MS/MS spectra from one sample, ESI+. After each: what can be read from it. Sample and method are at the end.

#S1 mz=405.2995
abundant (above 20% of base peak): 149.0231 [C8H5O3+] | less abundant (5-20%): 128.9535 | low abundance (below 5%): 234.9167
Interpretation: Tentative composition C25H41O4+. Likely class: Benzene and substituted derivatives. A better scan would help confirm this. Confidence 0.73. Retention 2122 s.

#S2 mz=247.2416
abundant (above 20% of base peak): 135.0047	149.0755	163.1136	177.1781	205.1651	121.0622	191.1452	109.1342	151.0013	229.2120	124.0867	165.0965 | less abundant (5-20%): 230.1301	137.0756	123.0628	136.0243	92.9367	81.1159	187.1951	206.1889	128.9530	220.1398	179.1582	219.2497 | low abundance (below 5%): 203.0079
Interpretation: The ion is C18H31+. A better scan would help confirm this. Some main peaks are unassigned, so the spectrum may be mixed. Retention 2125 s.

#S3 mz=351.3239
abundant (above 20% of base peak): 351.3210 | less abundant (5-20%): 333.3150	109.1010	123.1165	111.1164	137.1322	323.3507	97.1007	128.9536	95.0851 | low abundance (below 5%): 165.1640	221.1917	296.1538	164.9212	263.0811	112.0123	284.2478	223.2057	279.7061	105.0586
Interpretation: Neutral losses: H2O to 333.3150. Candidate ion formulas, none certain: C23H43O2+, score 0.91. Under C23H43O2+: assigned ions: 333.3150 C23H41O+, 223.2057 C15H27O+, 165.1640 C12H21+, 137.1322 C10H17+, 123.1165 C9H15+, 111.1164 C8H15+, 109.1010 C8H13+, 97.1007 C7H13+, 95.0851 C7H11+. Retention 2129 s.

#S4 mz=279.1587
abundant (above 20% of base peak): 149.0231 [C8H5O3+ (C8H18O lost)]	262.2250	109.1007 [C8H13+ (C8H10O4 lost)] | less abundant (5-20%): 244.2154	121.1009 [C9H13+ (C7H10O4 lost)]	261.2222	163.1127	199.1751
Interpretation: Likely formula C16H22O4 ([M+H]+, ion C16H23O4+). Likely class: Benzene and substituted derivatives. A better scan would help confirm this. Confidence 0.89. Retention 2142 s.
Structure candidates for C16H22O4 [M+H]+, most likely first: Dibutyl phthalate, CCCCOC(=O)c1ccccc1C(=O)OCCCC (27%) | Octyl hydrogen phthalate, CCCCCCCCOC(=O)c1ccccc1C(=O)O (3%) | something else (70%)

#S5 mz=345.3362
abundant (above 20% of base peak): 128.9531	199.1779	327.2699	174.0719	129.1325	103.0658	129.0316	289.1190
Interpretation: Tentative composition C21H45O3+. A better scan would help confirm this. Retention 2158 s.

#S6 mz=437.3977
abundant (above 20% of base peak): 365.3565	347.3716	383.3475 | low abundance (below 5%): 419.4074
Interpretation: Tentative composition C28H53O3+. A better scan would help confirm this. Some main peaks are unassigned, so the spectrum may be mixed. Retention 2177 s.

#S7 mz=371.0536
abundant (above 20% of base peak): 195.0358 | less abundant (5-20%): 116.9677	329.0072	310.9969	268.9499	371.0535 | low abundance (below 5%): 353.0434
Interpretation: Likely metal adduct ion. A better scan would help confirm this. Confidence 0.76. Retention 2182 s.

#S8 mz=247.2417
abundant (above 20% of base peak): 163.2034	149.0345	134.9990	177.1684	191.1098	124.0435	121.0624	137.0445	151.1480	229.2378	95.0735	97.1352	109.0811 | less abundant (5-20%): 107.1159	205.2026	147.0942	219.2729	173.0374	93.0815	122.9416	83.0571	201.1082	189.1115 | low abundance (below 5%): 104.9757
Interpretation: The ion is C18H31+. A better scan would help confirm this. Some main peaks are unassigned, so the spectrum may be mixed. Retention 2187 s.

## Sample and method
Organism: Homo sapiens
Instrument: LTQ Orbitrap Velos
Study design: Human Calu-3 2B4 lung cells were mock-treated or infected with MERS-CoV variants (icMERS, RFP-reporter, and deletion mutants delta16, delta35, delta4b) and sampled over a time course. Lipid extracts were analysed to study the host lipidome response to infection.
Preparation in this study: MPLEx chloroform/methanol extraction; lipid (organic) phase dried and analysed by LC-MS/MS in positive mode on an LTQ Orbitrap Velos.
Sample metadata: material: Calu-3 2B4 cells; treatment: MERS-CoV delta16 mutant infection; method: lipidomics, positive mode; time: 7 hours
Dataset: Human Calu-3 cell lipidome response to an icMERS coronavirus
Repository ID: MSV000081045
